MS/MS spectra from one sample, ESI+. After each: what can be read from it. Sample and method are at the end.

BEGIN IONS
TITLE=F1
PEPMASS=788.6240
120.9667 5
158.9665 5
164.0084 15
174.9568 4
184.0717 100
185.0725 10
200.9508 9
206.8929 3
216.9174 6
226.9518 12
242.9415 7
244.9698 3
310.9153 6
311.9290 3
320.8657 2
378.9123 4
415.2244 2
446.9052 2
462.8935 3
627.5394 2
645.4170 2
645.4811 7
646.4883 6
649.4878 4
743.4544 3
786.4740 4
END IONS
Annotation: A weak lead: SM 38:3;O3, C43H83N2O7P, [M+NH4]+. Retention time: 9.1 min.

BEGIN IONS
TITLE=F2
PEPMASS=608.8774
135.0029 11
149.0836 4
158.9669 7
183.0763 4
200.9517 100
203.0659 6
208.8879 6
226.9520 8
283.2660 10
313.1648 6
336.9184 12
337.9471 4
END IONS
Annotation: Likely inorganic or metal-containing ion. Retention time: 8.9 min.

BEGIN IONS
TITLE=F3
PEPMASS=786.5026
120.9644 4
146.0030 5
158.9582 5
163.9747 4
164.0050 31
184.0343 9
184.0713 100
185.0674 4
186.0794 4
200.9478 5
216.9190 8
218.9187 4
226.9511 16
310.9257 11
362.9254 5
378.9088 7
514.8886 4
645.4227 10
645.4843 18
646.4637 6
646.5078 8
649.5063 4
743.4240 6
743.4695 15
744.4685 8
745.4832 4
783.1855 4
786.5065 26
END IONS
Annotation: Mass differences fit C2H8NO4P to 645.4843. Tentative composition C43H74NNaO8P+. Likely class: Glycerophospholipids. Retention time: 9.1 min.

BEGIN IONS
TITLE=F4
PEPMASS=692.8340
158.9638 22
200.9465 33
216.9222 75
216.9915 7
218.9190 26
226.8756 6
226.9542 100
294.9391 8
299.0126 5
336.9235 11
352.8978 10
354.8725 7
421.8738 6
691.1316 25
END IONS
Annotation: Likely inorganic or metal-containing ion. Retention time: 9.2 min.

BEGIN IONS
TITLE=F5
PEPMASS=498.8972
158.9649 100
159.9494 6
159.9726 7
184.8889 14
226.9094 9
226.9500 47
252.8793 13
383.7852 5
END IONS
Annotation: Likely inorganic or metal-containing ion. Retention time: 9.0 min.

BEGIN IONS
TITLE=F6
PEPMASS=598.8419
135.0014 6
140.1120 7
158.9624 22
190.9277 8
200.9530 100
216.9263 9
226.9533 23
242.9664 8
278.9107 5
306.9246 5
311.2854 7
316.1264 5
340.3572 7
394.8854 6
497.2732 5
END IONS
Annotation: Likely inorganic or metal-containing ion. Retention time: 9.0 min.

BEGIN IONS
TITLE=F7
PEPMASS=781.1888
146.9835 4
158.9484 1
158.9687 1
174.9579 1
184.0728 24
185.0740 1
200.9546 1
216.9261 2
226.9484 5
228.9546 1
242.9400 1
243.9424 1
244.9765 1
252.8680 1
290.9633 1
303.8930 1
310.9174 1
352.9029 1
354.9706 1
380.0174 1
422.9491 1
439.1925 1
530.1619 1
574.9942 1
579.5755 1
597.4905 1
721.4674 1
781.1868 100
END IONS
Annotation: Likely siloxane background ion. This scan alone may not settle the call. Retention time: 9.0 min.

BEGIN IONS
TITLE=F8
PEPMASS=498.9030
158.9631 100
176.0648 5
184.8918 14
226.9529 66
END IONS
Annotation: Likely inorganic or metal-containing ion. Retention time: 9.1 min.

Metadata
Source given for the study: animalia
MS platform: maXis
Preparation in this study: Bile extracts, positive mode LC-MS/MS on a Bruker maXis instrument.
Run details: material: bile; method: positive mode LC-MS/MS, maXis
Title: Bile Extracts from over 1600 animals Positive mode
